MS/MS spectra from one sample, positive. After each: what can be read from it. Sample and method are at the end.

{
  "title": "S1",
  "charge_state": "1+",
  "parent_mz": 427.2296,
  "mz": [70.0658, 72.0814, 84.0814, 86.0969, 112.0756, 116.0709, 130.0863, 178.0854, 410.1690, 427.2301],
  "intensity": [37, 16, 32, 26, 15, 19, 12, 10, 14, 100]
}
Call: Small ions: 130.0863 C6H12NO2+, 116.0709 C5H10NO2+, 112.0756 C6H10NO+, 86.0969 C5H12N+, 84.0814 C5H10N+, 72.0814 C4H10N+, 70.0658 C4H8N+. No confident formula. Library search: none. Observed at 3.3 min.

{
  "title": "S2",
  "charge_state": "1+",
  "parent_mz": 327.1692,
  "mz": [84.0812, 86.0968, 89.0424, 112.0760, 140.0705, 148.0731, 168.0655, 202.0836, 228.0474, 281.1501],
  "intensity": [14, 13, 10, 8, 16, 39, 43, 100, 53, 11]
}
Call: Small ions: 168.0655 C8H10NO3+, 140.0705 C7H10NO2+, 112.0760 C6H10NO+, 86.0968 C5H12N+, 84.0812 C5H10N+. No confident formula. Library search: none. Observed at 3.3 min.

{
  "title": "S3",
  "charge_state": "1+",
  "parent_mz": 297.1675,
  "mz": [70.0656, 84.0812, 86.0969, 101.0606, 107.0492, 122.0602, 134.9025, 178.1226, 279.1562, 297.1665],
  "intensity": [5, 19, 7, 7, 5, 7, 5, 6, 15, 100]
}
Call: Small ions: 122.0602 C7H8NO+, 86.0969 C5H12N+, 84.0812 C5H10N+, 70.0656 C4H8N+. No confident formula. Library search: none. Observed at 3.3 min.

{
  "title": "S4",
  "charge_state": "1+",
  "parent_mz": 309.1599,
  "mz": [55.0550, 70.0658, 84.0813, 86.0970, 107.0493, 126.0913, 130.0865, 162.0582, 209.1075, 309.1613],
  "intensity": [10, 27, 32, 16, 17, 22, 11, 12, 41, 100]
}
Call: Small ions: 130.0865 C6H12NO2+, 126.0913 C7H12NO+, 107.0493 C7H7O+, 86.0970 C5H12N+, 84.0813 C5H10N+, 70.0658 C4H8N+, 55.0550 C4H7+. Ranked ion formulas (unconfirmed): C19H21N2O2+ (score 0.22, explains 76%). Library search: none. Observed at 3.3 min.

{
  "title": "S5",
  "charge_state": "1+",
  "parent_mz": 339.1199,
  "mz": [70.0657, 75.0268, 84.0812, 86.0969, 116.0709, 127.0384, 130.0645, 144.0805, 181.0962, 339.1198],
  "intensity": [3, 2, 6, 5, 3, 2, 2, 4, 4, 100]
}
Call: Small ions: 144.0805 C10H10N+, 116.0709 C5H10NO2+, 86.0969 C5H12N+, 84.0812 C5H10N+, 70.0657 C4H8N+. No confident formula. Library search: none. Observed at 3.3 min.

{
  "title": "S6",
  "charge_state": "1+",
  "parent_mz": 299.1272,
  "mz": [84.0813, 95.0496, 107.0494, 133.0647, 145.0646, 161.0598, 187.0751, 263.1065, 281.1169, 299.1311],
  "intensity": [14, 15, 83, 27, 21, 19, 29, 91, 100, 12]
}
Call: Precursor loses H2O to 281.1169, 2 H2O to 263.1065. Small ions: 107.0494 C7H7O+, 95.0496 C6H7O+, 84.0813 C5H10N+. No confident formula. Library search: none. Observed at 3.3 min.

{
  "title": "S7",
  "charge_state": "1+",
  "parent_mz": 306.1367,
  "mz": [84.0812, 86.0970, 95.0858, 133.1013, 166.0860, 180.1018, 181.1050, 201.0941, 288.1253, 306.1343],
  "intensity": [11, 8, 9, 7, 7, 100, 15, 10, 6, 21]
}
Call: Likely formula C13H23NO5S ([M+H]+, ion C13H24NO5S+). Likely class: Carboxylic acids and derivatives. A better scan would help confirm this. Estimated probability 0.89. Observed at 3.3 min.

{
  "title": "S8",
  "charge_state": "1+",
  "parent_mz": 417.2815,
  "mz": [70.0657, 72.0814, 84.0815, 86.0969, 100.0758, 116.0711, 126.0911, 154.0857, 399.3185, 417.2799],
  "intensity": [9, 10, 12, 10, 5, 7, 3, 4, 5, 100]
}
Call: Small ions: 116.0711 C5H10NO2+, 100.0758 C5H10NO+, 86.0969 C5H12N+, 84.0815 C5H10N+, 72.0814 C4H10N+, 70.0657 C4H8N+. No confident formula. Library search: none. Observed at 3.4 min.

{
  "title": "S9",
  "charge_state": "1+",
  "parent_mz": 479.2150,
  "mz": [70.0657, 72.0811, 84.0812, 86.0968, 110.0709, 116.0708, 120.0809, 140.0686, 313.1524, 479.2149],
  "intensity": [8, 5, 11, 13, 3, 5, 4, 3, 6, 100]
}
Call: Small ions: 120.0809 C8H10N+, 116.0708 C5H10NO2+, 110.0709 C5H8N3+, 86.0968 C5H12N+, 84.0812 C5H10N+, 72.0811 C4H10N+, 70.0657 C4H8N+. Ranked ion formulas (unconfirmed): C25H32N2NaO6+ (score 0.26, explains 94%). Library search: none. Observed at 3.4 min.

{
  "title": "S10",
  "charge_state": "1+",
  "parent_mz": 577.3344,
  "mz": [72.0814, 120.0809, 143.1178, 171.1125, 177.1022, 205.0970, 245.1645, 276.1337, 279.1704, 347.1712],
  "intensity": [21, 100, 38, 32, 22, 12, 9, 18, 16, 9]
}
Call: Likely formula C28H44N6O7 ([M+H]+, ion C28H45N6O7+). Estimated probability 0.88. Observed at 3.3 min.

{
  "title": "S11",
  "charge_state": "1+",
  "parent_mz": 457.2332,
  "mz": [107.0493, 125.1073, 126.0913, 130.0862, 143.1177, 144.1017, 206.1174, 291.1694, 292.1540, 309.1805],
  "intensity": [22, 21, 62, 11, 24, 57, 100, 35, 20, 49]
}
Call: Best ion formula, uncertain: C25H33N2O6+. Estimated probability 0.50. Observed at 3.3 min.
Ranked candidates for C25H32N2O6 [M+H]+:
12% O=C(O)CCCN(CCCNC(=O)CCc1ccc(O)cc1)C(=O)CCc1ccc(O)cc1 (in silico)
88% other

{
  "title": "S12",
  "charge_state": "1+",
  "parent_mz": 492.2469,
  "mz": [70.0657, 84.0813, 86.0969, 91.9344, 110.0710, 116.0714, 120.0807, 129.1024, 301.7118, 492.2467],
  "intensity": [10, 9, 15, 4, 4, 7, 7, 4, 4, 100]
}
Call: Small ions: 129.1024 C6H13N2O+, 120.0807 C8H10N+, 116.0714 C5H10NO2+, 110.0710 C5H8N3+, 86.0969 C5H12N+, 84.0813 C5H10N+, 70.0657 C4H8N+. No confident formula. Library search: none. Observed at 3.3 min.

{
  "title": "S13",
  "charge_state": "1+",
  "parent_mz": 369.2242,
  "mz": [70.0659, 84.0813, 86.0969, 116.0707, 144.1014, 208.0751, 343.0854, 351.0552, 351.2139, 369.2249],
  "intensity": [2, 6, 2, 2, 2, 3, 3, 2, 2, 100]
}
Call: Precursor loses H2O to 351.2139. Small ions: 116.0707 C5H10NO2+, 86.0969 C5H12N+, 84.0813 C5H10N+, 70.0659 C4H8N+. No confident formula. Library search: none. Observed at 3.4 min.

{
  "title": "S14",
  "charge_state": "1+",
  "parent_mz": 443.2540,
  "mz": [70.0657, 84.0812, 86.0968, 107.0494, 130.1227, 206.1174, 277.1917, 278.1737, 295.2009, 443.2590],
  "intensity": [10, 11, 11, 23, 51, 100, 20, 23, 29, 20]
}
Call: Likely formula C25H34N2O5 ([M+H]+, ion C25H35N2O5+). Estimated probability 0.81. Observed at 3.3 min.
Ranked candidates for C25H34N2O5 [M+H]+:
18% O=C(CCc1ccc(O)cc1)NCCCN(CCCCO)C(=O)CCc1ccc(O)cc1 (in silico)
82% other

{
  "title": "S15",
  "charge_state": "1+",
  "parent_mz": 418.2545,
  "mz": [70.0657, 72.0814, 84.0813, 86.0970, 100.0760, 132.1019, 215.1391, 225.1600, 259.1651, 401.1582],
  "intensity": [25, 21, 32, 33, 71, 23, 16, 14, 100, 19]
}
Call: Small ions: 132.1019 C6H14NO2+, 100.0760 C5H10NO+, 86.0970 C5H12N+, 84.0813 C5H10N+, 72.0814 C4H10N+, 70.0657 C4H8N+. Ranked ion formulas (unconfirmed): C19H36N3O7+ (score 0.22, explains 81%). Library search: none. Observed at 3.2 min.

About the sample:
Species: Rattus norvegicus
Acquired on: Q Exactive
Study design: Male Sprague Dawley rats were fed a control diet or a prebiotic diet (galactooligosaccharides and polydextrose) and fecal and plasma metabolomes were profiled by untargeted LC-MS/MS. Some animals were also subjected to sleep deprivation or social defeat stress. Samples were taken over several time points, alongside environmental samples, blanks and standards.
Sample: extract: methanol-water methanol-water (1:1); latitude and longitude as deposited: 42.06 N, 87.67 W; material: feces; strain: Sprague Dawley; treatment: prebiotic diet (GOS and polydextrose); method: C18 reverse phase, positive mode, Q Exactive; time: time point 1
Title: ONR Primary - Stool and Plasma
MassIVE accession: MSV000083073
